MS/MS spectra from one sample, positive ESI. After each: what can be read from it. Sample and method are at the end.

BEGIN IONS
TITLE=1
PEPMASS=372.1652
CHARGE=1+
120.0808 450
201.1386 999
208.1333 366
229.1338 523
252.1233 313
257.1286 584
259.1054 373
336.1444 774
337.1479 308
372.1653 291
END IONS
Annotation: Likely formula C17H25NO8 ([M+H]+, ion C17H26NO8+). It comes off at 2.9 min.
Annotated peaks: m/z 208.1333 C12H18NO2+; m/z 252.1233 C13H18NO4+; m/z 259.1054 C11H17NO6+•; m/z 336.1444 C17H22NO6+ (loss of 2 H2O); m/z 372.1653 C17H26NO8+ (precursor)

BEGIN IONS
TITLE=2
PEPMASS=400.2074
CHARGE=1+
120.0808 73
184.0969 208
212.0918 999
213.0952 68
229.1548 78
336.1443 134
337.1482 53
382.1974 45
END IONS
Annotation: Best ion formula, uncertain: C18H30N3O7+. It comes off at 2.9 min.
Annotated peaks: m/z 184.0969 C9H14NO3+; m/z 212.0918 C10H14NO4+; m/z 229.1548 C11H21N2O3+; m/z 336.1443 C17H22NO6+ (loss of CH8N2O); m/z 382.1974 C18H28N3O6+ (loss of H2O)

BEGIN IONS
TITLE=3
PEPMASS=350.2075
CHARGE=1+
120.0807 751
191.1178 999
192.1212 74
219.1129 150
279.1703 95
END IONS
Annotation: [M+H]+ of C18H27N3O4; a weak lead is Ala-Phe-Leu, CC(C)CC(NC(=O)C(Cc1ccccc1)NC(=O)C(C)N)C(=O)O or something close to it. It comes off at 2.9 min.
Structure candidates for C18H27N3O4 [M+H]+, most likely first: Ala-Phe-Leu, CC(C)CC(NC(=O)C(Cc1ccccc1)NC(=O)C(C)N)C(=O)O (11%); Ala-Phe-Ile, CCC(C)C(NC(=O)C(Cc1ccccc1)NC(=O)C(C)N)C(=O)O (6%); other (83%)
Annotated peaks: m/z 191.1178 C11H15N2O+; m/z 219.1129 C12H15N2O2+; m/z 279.1703 C15H23N2O3+ (loss of C3H5NO)

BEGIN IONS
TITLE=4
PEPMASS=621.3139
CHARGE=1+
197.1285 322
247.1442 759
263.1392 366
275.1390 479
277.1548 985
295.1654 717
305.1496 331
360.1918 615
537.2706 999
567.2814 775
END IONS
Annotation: Precursor loses 3 H2O to 567.2814. Formula candidates: C30H45N4O10+ 0.15. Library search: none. It comes off at 2.8 min.

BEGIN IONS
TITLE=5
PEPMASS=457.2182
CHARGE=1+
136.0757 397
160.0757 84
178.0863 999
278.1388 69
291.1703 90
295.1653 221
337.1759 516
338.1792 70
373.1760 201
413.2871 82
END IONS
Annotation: Likely formula C21H32N2O9 ([M+H]+, ion C21H33N2O9+). It comes off at 2.6 min.
Annotated peaks: m/z 136.0757 C8H10NO+; m/z 160.0757 C10H10NO+; m/z 178.0863 C10H12NO2+; m/z 278.1388 C15H20NO4+; m/z 291.1703 C16H23N2O3+; m/z 295.1653 C15H23N2O4+; m/z 337.1759 C17H25N2O5+; m/z 373.1760 C20H25N2O5+ (loss of CH8O4)

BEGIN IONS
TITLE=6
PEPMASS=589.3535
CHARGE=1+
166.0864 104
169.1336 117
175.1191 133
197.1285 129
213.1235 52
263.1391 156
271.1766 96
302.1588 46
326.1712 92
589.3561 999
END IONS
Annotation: Low-mass fragments fit 169.1336 C9H17N2O+. Formula candidates: C26H49N6O9+ 0.11. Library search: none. It comes off at 2.9 min.

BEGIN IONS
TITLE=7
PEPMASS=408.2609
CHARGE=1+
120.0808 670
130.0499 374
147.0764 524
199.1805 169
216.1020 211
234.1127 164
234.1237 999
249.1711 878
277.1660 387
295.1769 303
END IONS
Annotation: Likely formula C20H33N5O4 ([M+H]+, ion C20H34N5O4+). This scan alone may not settle the call. It comes off at 2.8 min.
Annotated peaks: m/z 130.0499 C5H8NO3+; m/z 147.0764 C5H11N2O3+; m/z 199.1805 C11H23N2O+; m/z 216.1020 C13H14NO2+; m/z 234.1127 C13H16NO3+; m/z 234.1237 C12H16N3O2+; m/z 249.1711 C13H21N4O+; m/z 277.1660 C14H21N4O2+; m/z 295.1769 C14H23N4O3+

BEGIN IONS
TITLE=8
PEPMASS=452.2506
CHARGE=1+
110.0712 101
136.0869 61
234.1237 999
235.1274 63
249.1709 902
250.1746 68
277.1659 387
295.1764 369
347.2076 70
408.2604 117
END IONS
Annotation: Best ion formula, uncertain: C21H34N5O6+. It comes off at 2.8 min.
Annotated peaks: m/z 110.0712 C5H8N3+; m/z 136.0869 C7H10N3+; m/z 234.1237 C12H16N3O2+; m/z 249.1709 C13H21N4O+; m/z 295.1764 C14H23N4O3+; m/z 347.2076 C18H27N4O3+; m/z 408.2604 C20H34N5O4+ (loss of CO2)

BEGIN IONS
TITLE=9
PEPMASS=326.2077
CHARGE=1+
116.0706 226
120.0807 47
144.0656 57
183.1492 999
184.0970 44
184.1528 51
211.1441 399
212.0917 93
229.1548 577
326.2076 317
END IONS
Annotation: [M+H]+ of C16H27N3O4; a weak lead is Pro-Pro-Ile, CCC(C)C(NC(=O)C1CCCN1C(=O)C1CCCN1)C(=O)O or something close to it. Class: Polypeptides. It comes off at 2.8 min.
Structure candidates for C16H27N3O4 [M+H]+, most likely first: Pro-Ile-Pro, CCC(C)C(NC(=O)C1CCCN1)C(=O)N1CCCC1C(=O)O (20%); Pro-Pro-Ile, CCC(C)C(NC(=O)C1CCCN1C(=O)C1CCCN1)C(=O)O (11%); Pro-Leu-Pro, CC(C)CC(NC(=O)C1CCCN1)C(=O)N1CCCC1C(=O)O (8%); Pro-Pro-Leu, CC(C)CC(NC(=O)C1CCCN1C(=O)C1CCCN1)C(=O)O (5%); other (56%)
Annotated peaks: m/z 116.0706 C5H10NO2+; m/z 144.0656 C6H10NO3+; m/z 183.1492 C10H19N2O+; m/z 184.0970 C9H14NO3+; m/z 211.1441 C11H19N2O2+; m/z 212.0917 C10H14NO4+; m/z 229.1548 C11H21N2O3+ (loss of C5H7NO); m/z 326.2076 C16H28N3O4+ (precursor)

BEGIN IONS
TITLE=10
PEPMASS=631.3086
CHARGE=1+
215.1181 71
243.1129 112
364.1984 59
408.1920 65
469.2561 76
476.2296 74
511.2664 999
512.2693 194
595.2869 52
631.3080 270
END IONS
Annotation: Best ion formula, uncertain: C30H43N6O9+. It comes off at 2.9 min.
Annotated peaks: m/z 215.1181 C13H15N2O+; m/z 243.1129 C14H15N2O2+; m/z 364.1984 C17H26N5O4+; m/z 408.1920 C23H26N3O4+; m/z 469.2561 C24H33N6O4+; m/z 476.2296 C25H34NO8+; m/z 595.2869 C30H39N6O7+ (loss of 2 H2O); m/z 631.3080 C30H43N6O9+ (precursor)

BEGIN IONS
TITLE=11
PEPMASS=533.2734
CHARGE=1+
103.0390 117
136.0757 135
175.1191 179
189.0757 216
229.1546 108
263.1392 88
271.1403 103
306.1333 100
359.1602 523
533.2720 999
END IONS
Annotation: Likely formula C25H36N6O7 ([M+H]+, ion C25H37N6O7+). It comes off at 2.8 min.
Annotated peaks: m/z 103.0390 C4H7O3+; m/z 136.0757 C8H10NO+; m/z 175.1191 C6H15N4O2+; m/z 189.0757 C8H13O5+; m/z 229.1546 C11H21N2O3+; m/z 263.1392 C14H19N2O3+; m/z 271.1403 C11H19N4O4+; m/z 306.1333 C16H20NO5+; m/z 359.1602 C19H23N2O5+; m/z 533.2720 C25H37N6O7+ (precursor)

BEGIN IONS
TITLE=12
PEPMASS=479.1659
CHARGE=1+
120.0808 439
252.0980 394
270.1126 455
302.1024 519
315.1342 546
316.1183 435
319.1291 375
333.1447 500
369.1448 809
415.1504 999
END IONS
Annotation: Likely formula C22H26N2O10 ([M+H]+, ion C22H27N2O10+). It comes off at 2.8 min.
Annotated peaks: m/z 270.1126 C16H16NO3+; m/z 302.1024 C16H16NO5+; m/z 315.1342 C17H19N2O4+; m/z 316.1183 C17H18NO5+; m/z 319.1291 C16H19N2O5+; m/z 333.1447 C17H21N2O5+; m/z 369.1448 C20H21N2O5+; m/z 415.1504 C21H23N2O7+ (loss of CH2O2 + H2O)

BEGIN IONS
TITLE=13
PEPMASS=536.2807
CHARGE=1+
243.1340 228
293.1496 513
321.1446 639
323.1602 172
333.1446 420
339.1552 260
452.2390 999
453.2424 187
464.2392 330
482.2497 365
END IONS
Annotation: Precursor loses 3 H2O to 482.2497. Formula: undetermined. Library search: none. It comes off at 2.6 min.

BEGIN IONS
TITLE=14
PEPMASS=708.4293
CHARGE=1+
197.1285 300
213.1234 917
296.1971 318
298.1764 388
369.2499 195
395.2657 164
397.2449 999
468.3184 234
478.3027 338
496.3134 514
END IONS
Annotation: [M+H]+ of C34H57N7O9; probably CC(C)C(NC(=O)C(NC(=O)C1CCCN1C(=O)C(N)C(C)O)C(C)C)C(=O)NC(C(=O)N1CCCC1C(=O)N1CCCC1C(=O)O)C(C)C or a near isomer. Class: Polypeptides. It comes off at 2.6 min.
Structure candidates for C34H57N7O9 [M+H]+, most likely first: CC(C)C(NC(=O)C(NC(=O)C1CCCN1C(=O)C(N)C(C)O)C(C)C)C(=O)NC(C(=O)N1CCCC1C(=O)N1CCCC1C(=O)O)C(C)C (80%); other (20%)
Annotated peaks: m/z 197.1285 C10H17N2O2+; m/z 213.1234 C10H17N2O3+; m/z 296.1971 C15H26N3O3+; m/z 298.1764 C14H24N3O4+; m/z 496.3134 C24H42N5O6+

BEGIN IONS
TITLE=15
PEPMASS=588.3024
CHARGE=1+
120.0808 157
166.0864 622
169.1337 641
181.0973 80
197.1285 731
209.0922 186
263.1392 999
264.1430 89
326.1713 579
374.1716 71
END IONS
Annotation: [M+H]+ of C29H41N5O8; probably CC(C)C(NC(=O)C1CCCN1)C(=O)NC(CCC(=O)O)C(=O)N1CCCC1C(=O)NC(Cc1ccccc1)C(=O)O or a near isomer. Class: Polypeptides. It comes off at 2.8 min.
Structure candidates for C29H41N5O8 [M+H]+, most likely first: CC(C)C(NC(=O)C1CCCN1)C(=O)NC(CCC(=O)O)C(=O)N1CCCC1C(=O)NC(Cc1ccccc1)C(=O)O (79%); other (21%)
Annotated peaks: m/z 166.0864 C9H12NO2+; m/z 169.1337 C9H17N2O+; m/z 181.0973 C9H13N2O2+; m/z 197.1285 C10H17N2O2+; m/z 209.0922 C10H13N2O3+; m/z 263.1392 C14H19N2O3+; m/z 326.1713 C15H24N3O5+; m/z 374.1716 C19H24N3O5+

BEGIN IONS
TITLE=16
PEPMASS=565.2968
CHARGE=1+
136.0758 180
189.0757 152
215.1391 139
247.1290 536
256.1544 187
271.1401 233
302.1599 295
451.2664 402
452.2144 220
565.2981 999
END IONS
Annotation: Likely formula C26H40N6O8 ([M+H]+, ion C26H41N6O8+). It comes off at 2.9 min.
Annotated peaks: m/z 136.0758 C8H10NO+; m/z 189.0757 C8H13O5+; m/z 215.1391 C10H19N2O3+; m/z 247.1290 C10H19N2O5+; m/z 256.1544 C13H22NO4+; m/z 271.1401 C11H19N4O4+; m/z 302.1599 C14H24NO6+; m/z 451.2664 C21H35N6O5+; m/z 452.2144 C20H30N5O7+; m/z 565.2981 C26H41N6O8+ (precursor)

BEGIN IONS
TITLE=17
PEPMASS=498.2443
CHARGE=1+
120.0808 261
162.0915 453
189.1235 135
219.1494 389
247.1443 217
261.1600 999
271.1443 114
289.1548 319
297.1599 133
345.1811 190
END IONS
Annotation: Likely formula C23H35N3O9 ([M+H]+, ion C23H36N3O9+). It comes off at 2.7 min.
Annotated peaks: m/z 162.0915 C10H12NO+; m/z 189.1235 C8H17N2O3+; m/z 219.1494 C13H19N2O+; m/z 247.1443 C14H19N2O2+; m/z 261.1600 C15H21N2O2+; m/z 271.1443 C16H19N2O2+; m/z 289.1548 C16H21N2O3+; m/z 345.1811 C19H25N2O4+

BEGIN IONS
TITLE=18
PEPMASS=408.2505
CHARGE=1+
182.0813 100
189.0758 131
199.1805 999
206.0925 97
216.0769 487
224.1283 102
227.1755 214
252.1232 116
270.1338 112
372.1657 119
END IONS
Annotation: Likely formula C21H33N3O5 ([M+H]+, ion C21H34N3O5+). This scan alone may not settle the call. It comes off at 2.7 min.
Annotated peaks: m/z 182.0813 C9H12NO3+; m/z 189.0758 C8H13O5+; m/z 199.1805 C11H23N2O+; m/z 206.0925 C10H12N3O2+; m/z 216.0769 C11H10N3O2+; m/z 224.1283 C12H18NO3+; m/z 227.1755 C12H23N2O2+; m/z 252.1232 C13H18NO4+; m/z 270.1338 C13H20NO5+

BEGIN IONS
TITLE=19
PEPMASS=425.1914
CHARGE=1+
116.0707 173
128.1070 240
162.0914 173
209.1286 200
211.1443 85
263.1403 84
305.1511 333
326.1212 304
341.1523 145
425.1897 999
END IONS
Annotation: Likely formula C20H28N2O8 ([M+H]+, ion C20H29N2O8+). It comes off at 2.6 min.
Annotated peaks: m/z 116.0707 C5H10NO2+; m/z 128.1070 C7H14NO+; m/z 162.0914 C10H12NO+; m/z 209.1286 C11H17N2O2+; m/z 211.1443 C11H19N2O2+; m/z 263.1403 C14H19N2O3+; m/z 305.1511 C16H21N2O4+; m/z 425.1897 C20H29N2O8+ (precursor)

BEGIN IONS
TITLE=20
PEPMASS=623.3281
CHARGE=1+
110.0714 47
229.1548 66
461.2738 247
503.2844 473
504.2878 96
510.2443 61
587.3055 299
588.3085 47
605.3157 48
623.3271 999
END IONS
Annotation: Best ion formula, uncertain: C28H48N4NaO10+. This ion alone may not settle the call. It comes off at 2.8 min.
Annotated peaks: m/z 110.0714 C5H8N3+; m/z 229.1548 C11H21N2O3+; m/z 461.2738 C22H38N4NaO5+; m/z 605.3157 C28H46N4NaO9+ (loss of H2O); m/z 623.3271 C28H48N4NaO10+ (precursor)

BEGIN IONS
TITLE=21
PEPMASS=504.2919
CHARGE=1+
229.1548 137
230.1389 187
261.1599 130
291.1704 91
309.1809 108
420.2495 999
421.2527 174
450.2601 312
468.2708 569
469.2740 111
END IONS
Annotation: Precursor loses 2 H2O to 468.2708, 3 H2O to 450.2601. Formula: undetermined. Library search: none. It comes off at 2.6 min.

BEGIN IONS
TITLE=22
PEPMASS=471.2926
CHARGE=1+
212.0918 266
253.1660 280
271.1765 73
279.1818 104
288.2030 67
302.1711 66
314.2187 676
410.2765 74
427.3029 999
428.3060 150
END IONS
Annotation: Precursor loses CO2 to 427.3029. Formula: undetermined. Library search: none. It comes off at 2.8 min.

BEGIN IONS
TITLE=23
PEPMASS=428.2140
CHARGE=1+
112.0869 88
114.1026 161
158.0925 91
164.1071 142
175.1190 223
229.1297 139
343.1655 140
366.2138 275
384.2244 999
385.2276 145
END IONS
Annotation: Precursor loses CO2 to 384.2244. Low-mass fragments fit 164.1071 C10H14NO+, 158.0925 C6H12N3O2+, 114.1026 C5H12N3+, 112.0869 C5H10N3+. Formula candidates: C18H30N5O7+ 0.21. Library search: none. It comes off at 2.8 min.

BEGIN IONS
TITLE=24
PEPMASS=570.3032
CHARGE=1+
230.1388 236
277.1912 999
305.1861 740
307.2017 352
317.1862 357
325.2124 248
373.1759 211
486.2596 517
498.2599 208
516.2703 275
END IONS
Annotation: Precursor loses 3 H2O to 516.2703. Formula: undetermined. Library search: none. It comes off at 2.6 min.

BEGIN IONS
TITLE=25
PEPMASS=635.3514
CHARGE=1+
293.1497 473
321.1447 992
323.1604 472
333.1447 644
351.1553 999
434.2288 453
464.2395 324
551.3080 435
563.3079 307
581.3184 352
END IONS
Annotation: Precursor loses 3 H2O to 581.3184. Formula: undetermined. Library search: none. It comes off at 2.9 min.

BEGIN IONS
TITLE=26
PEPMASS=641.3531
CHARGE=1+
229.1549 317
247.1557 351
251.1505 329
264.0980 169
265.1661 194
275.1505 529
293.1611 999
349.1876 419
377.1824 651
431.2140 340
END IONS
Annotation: Likely formula C29H48N6O10 ([M+H]+, ion C29H49N6O10+). This scan alone may not settle the call. It comes off at 2.7 min.
Annotated peaks: m/z 229.1549 C11H21N2O3+; m/z 247.1557 C13H19N4O+; m/z 251.1505 C12H19N4O2+; m/z 264.0980 C12H14N3O4+; m/z 265.1661 C13H21N4O2+; m/z 275.1505 C14H19N4O2+; m/z 293.1611 C14H21N4O3+; m/z 349.1876 C17H25N4O4+; m/z 431.2140 C18H31N4O8+

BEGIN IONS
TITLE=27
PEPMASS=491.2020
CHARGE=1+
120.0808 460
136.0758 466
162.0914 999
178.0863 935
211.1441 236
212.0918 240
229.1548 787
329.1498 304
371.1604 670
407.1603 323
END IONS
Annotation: Likely formula C24H30N2O9 ([M+H]+, ion C24H31N2O9+). It comes off at 2.8 min.
Annotated peaks: m/z 136.0758 C8H10NO+; m/z 162.0914 C10H12NO+; m/z 178.0863 C10H12NO2+; m/z 211.1441 C11H19N2O2+; m/z 212.0918 C10H14NO4+; m/z 229.1548 C11H21N2O3+; m/z 329.1498 C18H21N2O4+; m/z 371.1604 C20H23N2O5+; m/z 407.1603 C23H23N2O5+ (loss of CH8O4)

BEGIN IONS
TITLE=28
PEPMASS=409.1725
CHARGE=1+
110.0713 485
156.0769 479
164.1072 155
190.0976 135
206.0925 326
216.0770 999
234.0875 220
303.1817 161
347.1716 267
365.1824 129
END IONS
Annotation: Precursor loses CO2 to 365.1824, C8H13NO5 to 206.0925. Formula candidates: C18H25N4O7+ 0.69. If right, neutral C18H24N4O7, [M+H]+. Assuming C18H25N4O7+: fragments: 365.1824 C17H25N4O5+, 347.1716 C17H23N4O4+, 303.1817 C16H23N4O2+, 234.0875 C11H12N3O3+, 216.0770 C11H10N3O2+, 206.0925 C10H12N3O2+, 190.0976 C10H12N3O+, 164.1072 C10H14NO+, 156.0769 C6H10N3O2+, 110.0713 C5H8N3+. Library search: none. It comes off at 2.6 min.

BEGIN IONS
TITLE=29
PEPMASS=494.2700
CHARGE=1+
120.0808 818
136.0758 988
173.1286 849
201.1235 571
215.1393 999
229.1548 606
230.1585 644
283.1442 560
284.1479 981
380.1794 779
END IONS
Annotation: Likely formula C21H39N3O10 ([M+H]+, ion C21H40N3O10+). This scan alone may not settle the call. It comes off at 2.7 min.
Annotated peaks: m/z 136.0758 C8H10NO+; m/z 173.1286 C8H17N2O2+; m/z 201.1235 C9H17N2O3+; m/z 215.1393 C10H19N2O3+; m/z 229.1548 C11H21N2O3+

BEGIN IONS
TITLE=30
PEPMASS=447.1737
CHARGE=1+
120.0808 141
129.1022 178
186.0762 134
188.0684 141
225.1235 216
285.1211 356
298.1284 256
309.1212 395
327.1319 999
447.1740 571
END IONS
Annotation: Likely formula C20H28N2O8 ([M+Na]+, ion C20H28N2NaO8+). Class: Carboxylic acids and derivatives. This scan alone may not settle the call. It comes off at 2.7 min.
Annotated peaks: m/z 186.0762 C8H12NO4+; m/z 188.0684 C9H11NNaO2+; m/z 225.1235 C11H17N2O3+; m/z 285.1211 C14H18N2NaO3+; m/z 298.1284 C14H20NO6+; m/z 309.1212 C16H18N2NaO3+; m/z 327.1319 C16H20N2NaO4+; m/z 447.1740 C20H28N2NaO8+ (precursor)

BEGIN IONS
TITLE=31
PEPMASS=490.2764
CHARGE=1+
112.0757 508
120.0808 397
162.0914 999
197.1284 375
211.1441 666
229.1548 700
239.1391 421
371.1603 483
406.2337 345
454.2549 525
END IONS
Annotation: Best ion formula, uncertain: C22H40N3O9+. It comes off at 2.8 min.
Annotated peaks: m/z 112.0757 C6H10NO+; m/z 162.0914 C10H12NO+; m/z 197.1284 C10H17N2O2+; m/z 211.1441 C11H19N2O2+; m/z 229.1548 C11H21N2O3+; m/z 239.1391 C12H19N2O3+; m/z 406.2337 C21H32N3O5+ (loss of CH8O4); m/z 454.2549 C22H36N3O7+ (loss of 2 H2O)

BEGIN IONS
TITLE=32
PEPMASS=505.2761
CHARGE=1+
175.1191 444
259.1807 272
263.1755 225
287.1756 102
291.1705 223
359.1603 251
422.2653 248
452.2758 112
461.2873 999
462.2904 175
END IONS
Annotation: Best ion formula, uncertain: C24H37N6O6+. This scan alone may not settle the call. It comes off at 2.7 min.
Annotated peaks: m/z 175.1191 C6H15N4O2+; m/z 259.1807 C16H23N2O+; m/z 263.1755 C15H23N2O2+; m/z 287.1756 C17H23N2O2+; m/z 291.1705 C16H23N2O3+; m/z 359.1603 C19H23N2O5+; m/z 422.2653 C22H36N3O5+ (loss of C2HN3O); m/z 452.2758 C21H36N6O5+•; m/z 461.2873 C23H37N6O4+ (loss of CO2)

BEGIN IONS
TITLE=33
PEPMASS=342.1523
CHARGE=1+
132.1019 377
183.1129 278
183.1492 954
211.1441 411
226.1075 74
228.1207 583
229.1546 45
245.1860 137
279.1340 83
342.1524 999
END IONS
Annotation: The ion is C14H25NNaO7+. This ion alone may not settle the call. It comes off at 2.9 min.

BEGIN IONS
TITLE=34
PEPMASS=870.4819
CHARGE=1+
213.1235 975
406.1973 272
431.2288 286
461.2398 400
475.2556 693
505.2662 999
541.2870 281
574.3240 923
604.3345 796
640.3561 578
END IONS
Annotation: Formula: undetermined. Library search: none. It comes off at 2.6 min.

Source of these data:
Organism or sample type: Filimonas sp. YR581
Mass spectrometer: Q Exactive
Preparation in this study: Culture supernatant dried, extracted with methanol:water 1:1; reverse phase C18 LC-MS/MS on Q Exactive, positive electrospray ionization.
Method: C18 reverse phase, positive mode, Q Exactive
Material: culture supernatant
Extract: methanol-water (1:1)
Medium: R2A
Strain: Filimonas sp. YR581
Dataset: Populus trees 153 microbial isolates
Repository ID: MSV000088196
